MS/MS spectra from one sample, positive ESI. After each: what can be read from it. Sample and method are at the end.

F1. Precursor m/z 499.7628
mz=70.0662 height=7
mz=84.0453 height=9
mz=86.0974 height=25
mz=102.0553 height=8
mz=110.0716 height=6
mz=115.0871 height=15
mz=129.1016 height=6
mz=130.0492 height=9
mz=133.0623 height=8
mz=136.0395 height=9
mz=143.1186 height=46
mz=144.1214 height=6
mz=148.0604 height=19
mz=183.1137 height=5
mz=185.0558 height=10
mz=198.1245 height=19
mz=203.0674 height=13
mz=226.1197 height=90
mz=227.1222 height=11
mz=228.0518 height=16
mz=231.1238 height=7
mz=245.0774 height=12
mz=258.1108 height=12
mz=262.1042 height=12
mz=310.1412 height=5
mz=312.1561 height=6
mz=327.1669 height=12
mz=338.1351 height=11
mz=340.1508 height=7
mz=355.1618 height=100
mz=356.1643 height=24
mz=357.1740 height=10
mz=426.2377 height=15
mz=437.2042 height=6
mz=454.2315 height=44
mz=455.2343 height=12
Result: Fragments with one fitting formula: 143.1186 C7H15N2O+, 115.0871 C5H11N2O+, 102.0553 C4H8NO2+, 84.0453 C4H6NO+. RT 3.8 min.

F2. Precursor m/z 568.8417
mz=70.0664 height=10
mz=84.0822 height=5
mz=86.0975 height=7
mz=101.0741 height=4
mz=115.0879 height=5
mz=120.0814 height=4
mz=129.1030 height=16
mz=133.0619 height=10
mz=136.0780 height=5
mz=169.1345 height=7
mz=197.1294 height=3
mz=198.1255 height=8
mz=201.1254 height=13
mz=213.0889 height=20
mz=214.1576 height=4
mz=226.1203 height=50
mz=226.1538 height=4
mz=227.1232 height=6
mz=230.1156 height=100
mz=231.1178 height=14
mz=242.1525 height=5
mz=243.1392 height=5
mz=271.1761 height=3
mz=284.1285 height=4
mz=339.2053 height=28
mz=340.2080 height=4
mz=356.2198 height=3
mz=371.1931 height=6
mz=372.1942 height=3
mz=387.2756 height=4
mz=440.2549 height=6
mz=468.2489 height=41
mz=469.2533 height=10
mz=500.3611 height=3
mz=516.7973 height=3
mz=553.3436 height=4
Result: Fragments with one fitting formula: 169.1345 C9H17N2O+, 129.1030 C6H13N2O+. RT 3.9 min.

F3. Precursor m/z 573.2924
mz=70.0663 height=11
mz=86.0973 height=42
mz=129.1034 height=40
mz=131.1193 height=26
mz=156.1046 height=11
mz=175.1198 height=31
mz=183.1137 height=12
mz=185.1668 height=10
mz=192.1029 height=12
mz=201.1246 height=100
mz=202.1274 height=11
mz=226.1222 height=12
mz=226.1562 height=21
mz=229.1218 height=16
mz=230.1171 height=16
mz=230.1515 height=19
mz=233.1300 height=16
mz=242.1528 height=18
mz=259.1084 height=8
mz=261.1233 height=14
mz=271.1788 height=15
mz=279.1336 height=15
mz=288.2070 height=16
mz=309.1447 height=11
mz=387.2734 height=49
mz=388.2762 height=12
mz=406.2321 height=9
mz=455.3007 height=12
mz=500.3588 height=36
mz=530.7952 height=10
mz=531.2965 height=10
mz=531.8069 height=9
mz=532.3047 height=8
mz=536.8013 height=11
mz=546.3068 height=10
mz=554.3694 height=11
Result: Fragments with one fitting formula: 86.0973 C5H12N+. RT 3.9 min.

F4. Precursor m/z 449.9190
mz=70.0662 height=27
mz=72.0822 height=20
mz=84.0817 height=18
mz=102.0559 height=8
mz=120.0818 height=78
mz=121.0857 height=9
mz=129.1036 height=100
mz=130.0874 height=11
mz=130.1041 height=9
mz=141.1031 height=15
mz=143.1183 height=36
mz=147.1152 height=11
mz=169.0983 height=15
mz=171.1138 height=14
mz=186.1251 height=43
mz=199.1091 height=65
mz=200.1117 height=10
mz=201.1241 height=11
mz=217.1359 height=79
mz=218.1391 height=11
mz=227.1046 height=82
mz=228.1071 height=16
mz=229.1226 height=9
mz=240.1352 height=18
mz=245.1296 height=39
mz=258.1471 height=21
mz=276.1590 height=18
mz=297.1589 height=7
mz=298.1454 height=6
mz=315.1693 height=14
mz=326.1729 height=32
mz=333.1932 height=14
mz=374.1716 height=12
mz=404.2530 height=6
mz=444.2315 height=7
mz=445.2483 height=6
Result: Fragments with one fitting formula: 143.1183 C7H15N2O+, 141.1031 C7H13N2O+, 102.0559 C4H8NO2+. RT 3.9 min.

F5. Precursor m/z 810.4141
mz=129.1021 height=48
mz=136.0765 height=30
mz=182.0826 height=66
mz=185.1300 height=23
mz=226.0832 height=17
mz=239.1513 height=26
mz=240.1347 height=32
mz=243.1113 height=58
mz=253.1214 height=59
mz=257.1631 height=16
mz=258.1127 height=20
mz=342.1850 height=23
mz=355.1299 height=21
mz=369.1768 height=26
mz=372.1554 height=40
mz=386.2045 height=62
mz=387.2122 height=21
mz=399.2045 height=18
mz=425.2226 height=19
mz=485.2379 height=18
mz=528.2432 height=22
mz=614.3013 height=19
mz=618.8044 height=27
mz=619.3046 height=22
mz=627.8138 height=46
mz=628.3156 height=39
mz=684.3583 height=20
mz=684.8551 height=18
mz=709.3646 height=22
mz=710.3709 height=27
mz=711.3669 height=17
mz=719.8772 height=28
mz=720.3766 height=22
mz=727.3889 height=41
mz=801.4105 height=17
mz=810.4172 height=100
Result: Fragments with one fitting formula: 136.0765 C8H10NO+. RT 3.9 min.

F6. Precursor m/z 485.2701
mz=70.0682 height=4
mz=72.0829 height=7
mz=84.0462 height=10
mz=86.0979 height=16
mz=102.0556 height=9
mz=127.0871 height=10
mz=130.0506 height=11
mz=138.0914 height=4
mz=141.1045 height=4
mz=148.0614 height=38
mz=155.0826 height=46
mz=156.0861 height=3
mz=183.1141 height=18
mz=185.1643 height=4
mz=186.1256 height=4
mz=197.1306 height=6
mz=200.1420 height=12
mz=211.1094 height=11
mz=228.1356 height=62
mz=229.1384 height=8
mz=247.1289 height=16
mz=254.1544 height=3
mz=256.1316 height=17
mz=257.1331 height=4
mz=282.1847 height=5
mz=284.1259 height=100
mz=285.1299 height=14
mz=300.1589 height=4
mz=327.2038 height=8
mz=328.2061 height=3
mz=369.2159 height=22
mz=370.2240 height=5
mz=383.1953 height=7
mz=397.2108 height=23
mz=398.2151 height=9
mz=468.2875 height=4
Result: Fragments with one fitting formula: 130.0506 C5H8NO3+, 127.0871 C6H11N2O+, 102.0556 C4H8NO2+. RT 3.9 min.

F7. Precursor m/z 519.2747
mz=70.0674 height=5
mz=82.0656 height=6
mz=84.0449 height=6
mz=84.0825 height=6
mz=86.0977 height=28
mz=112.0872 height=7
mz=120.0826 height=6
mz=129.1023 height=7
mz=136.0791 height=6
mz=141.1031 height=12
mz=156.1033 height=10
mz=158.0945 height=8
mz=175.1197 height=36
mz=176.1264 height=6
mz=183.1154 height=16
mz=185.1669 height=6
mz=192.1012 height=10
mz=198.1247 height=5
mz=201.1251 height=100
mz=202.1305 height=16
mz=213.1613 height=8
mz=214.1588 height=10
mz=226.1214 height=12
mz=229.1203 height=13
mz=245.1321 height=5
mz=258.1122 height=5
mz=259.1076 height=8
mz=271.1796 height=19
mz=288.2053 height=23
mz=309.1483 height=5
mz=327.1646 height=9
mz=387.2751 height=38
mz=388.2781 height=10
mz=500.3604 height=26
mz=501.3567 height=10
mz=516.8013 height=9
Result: Fragments with one fitting formula: 141.1031 C7H13N2O+, 129.1023 C6H13N2O+, 112.0872 C5H10N3+, 84.0449 C4H6NO+, 82.0656 C5H8N+. RT 3.9 min.

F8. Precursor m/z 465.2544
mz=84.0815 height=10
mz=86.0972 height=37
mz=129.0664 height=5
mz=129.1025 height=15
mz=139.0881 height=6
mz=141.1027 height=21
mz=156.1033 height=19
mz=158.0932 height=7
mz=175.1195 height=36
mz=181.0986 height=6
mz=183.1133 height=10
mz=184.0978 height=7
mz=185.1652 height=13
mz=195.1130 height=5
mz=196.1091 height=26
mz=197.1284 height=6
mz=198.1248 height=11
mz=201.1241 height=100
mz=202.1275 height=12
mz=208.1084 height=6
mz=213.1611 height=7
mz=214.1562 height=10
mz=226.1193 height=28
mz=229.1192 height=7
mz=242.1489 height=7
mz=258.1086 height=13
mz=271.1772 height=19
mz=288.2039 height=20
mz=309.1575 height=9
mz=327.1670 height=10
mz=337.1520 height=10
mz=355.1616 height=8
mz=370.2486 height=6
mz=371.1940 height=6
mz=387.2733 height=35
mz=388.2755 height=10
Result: Fragments with one fitting formula: 141.1027 C7H13N2O+, 129.1025 C6H13N2O+, 129.0664 C5H9N2O2+, 86.0972 C5H12N+, 84.0815 C5H10N+. RT 3.9 min.

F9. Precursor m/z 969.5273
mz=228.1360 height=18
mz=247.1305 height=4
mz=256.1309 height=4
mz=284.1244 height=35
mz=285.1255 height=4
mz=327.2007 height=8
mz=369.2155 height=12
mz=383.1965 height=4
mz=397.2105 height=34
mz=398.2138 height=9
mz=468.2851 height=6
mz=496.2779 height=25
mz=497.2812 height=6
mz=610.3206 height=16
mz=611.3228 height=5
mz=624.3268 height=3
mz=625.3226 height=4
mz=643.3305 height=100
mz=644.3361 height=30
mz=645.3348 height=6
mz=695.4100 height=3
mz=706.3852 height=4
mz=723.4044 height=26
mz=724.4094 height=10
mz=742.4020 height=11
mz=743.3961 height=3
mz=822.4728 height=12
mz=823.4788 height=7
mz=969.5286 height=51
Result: [M+H]+ of C43H72N10O15; a weak lead is CCC(C)C(NC(=O)C(CCC(=O)O)NC(=O)CNC(=O)C1CCCN1C(=O)C(NC(=O)C(CC(N)=O)NC(=O)C(N)CC(C)C)C(C)C)C(=O)NC(C(=O)NC(CCC(=O)O)C(=O)O)C(C)C or something close to it. (p = 0.51). RT 4.0 min.
Peak formulas, by exact mass: 969.5286 = precursor; 284.1244 = C12H18N3O5+

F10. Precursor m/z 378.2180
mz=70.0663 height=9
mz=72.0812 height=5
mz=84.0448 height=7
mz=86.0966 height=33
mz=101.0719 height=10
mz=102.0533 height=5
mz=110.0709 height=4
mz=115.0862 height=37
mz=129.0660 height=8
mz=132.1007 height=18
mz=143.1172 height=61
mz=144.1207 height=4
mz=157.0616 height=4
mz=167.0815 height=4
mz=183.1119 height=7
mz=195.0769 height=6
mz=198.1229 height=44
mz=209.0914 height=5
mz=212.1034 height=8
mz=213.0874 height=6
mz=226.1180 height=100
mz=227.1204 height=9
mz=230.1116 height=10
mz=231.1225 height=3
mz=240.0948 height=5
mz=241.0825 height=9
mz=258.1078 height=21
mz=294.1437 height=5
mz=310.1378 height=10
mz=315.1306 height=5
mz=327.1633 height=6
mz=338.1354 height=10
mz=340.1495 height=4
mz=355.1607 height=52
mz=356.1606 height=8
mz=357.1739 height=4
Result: Fragments with one fitting formula: 129.0660 C5H9N2O2+, 115.0862 C5H11N2O+, 101.0719 C4H9N2O+, 86.0966 C5H12N+, 84.0448 C4H6NO+. RT 4.0 min.

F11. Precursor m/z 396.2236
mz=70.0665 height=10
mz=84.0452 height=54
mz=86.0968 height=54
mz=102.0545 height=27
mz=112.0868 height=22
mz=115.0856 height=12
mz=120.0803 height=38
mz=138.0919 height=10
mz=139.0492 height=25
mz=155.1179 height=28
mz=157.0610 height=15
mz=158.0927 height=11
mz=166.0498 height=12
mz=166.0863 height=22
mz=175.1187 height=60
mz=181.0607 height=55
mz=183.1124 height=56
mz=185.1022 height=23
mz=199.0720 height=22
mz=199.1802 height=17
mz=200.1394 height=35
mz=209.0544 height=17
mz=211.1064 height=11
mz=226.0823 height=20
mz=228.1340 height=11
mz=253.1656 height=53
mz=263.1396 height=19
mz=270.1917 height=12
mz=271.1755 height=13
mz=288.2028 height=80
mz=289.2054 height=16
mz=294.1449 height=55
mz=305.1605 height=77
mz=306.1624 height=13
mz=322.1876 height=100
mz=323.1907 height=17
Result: Mass differences fit C3H9NO2 to 305.1605. Fragments with one fitting formula: 158.0927 C6H12N3O2+, 157.0610 C6H9N2O3+, 138.0919 C8H12NO+, 120.0803 C8H10N+, 112.0868 C5H10N3+, 102.0545 C4H8NO2+, 86.0968 C5H12N+, 84.0452 C4H6NO+. RT 4.0 min.

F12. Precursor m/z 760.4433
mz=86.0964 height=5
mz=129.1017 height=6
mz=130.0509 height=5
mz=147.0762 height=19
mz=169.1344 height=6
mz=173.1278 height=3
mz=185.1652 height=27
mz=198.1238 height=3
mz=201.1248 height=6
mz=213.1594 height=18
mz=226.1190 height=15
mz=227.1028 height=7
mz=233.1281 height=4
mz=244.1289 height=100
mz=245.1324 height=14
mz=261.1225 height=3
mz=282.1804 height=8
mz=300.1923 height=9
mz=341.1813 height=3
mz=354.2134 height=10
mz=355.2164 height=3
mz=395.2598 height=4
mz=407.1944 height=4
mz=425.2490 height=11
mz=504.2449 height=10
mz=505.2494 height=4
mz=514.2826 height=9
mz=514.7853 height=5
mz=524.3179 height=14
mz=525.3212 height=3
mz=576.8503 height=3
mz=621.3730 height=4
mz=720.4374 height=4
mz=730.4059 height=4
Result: Fragments with one fitting formula: 169.1344 C9H17N2O+, 147.0762 C5H11N2O3+, 86.0964 C5H12N+. RT 4.0 min.

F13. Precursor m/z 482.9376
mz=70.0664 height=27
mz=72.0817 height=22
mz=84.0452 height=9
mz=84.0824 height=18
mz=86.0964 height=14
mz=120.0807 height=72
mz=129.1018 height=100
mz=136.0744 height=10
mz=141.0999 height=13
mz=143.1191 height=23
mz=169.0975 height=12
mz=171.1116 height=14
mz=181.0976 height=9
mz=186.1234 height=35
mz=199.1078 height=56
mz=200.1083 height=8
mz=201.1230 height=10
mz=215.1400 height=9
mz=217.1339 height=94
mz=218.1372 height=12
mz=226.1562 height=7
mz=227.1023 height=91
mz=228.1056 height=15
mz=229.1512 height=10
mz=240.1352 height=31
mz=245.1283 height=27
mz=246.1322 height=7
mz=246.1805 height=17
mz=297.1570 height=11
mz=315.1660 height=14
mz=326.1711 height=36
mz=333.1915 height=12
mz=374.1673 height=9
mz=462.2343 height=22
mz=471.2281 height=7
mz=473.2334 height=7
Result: Fragments with one fitting formula: 169.0975 C8H13N2O2+, 120.0807 C8H10N+, 86.0964 C5H12N+, 84.0452 C4H6NO+. RT 4.1 min.

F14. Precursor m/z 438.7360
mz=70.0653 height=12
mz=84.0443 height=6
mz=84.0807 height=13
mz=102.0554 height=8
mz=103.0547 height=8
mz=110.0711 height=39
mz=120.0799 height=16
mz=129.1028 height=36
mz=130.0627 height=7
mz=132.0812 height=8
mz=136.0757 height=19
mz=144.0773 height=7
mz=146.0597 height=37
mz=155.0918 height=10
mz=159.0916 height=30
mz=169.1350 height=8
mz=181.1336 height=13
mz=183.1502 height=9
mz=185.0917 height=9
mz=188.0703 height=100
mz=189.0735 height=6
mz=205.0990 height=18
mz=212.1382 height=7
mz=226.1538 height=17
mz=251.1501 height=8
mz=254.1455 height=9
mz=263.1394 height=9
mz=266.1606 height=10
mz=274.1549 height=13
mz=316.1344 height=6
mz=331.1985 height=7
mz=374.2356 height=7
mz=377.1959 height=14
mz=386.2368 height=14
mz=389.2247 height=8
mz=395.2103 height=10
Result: Fragments with one fitting formula: 159.0916 C10H11N2+, 136.0757 C8H10NO+, 132.0812 C9H10N+, 129.1028 C6H13N2O+, 110.0711 C5H8N3+, 103.0547 C8H7+, 102.0554 C4H8NO2+, 84.0807 C5H10N+, 84.0443 C4H6NO+, 70.0653 C4H8N+. RT 4.1 min.

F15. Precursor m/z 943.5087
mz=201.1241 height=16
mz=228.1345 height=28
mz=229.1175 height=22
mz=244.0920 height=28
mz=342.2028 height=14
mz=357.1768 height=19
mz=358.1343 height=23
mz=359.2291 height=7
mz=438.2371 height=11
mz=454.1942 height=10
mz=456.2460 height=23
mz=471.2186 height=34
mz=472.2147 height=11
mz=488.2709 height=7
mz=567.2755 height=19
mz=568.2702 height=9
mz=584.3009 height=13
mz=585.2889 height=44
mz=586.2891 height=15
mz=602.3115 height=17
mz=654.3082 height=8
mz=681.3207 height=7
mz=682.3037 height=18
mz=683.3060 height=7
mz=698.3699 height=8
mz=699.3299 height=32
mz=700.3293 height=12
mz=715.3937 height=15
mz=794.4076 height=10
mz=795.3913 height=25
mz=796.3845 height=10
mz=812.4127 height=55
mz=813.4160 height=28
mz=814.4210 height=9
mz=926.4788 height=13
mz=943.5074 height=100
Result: Ion formula probably C41H71N10O15+. (p = 0.67). RT 4.1 min.
Peak formulas, by exact mass: 943.5074 = precursor; 812.4127 = C35H58N9O13+; 228.1345 = C10H18N3O3+; 201.1241 = C9H17N2O3+

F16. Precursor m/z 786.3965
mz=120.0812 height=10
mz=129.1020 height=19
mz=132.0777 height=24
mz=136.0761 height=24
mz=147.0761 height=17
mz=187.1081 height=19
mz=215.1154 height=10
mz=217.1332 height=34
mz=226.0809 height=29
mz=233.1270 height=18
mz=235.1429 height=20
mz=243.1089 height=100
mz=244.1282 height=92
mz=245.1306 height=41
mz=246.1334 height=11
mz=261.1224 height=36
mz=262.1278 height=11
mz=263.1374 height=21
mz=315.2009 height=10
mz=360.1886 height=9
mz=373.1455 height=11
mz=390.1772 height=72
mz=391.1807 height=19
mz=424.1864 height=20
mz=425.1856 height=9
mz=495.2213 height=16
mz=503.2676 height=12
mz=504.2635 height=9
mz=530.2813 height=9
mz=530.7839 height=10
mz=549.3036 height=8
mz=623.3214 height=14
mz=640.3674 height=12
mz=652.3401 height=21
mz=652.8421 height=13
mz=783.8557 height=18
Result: Fragments with one fitting formula: 147.0761 C5H11N2O3+, 136.0761 C8H10NO+, 120.0812 C8H10N+. RT 4.1 min.

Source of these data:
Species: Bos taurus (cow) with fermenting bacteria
Mass spectrometer: maXis
Extract: ethanol-water (19:1)
Material: milk with yogurt culture
Method: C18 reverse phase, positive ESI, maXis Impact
Brand: homemade (Horizon milk+Kroger yogurt)
Title: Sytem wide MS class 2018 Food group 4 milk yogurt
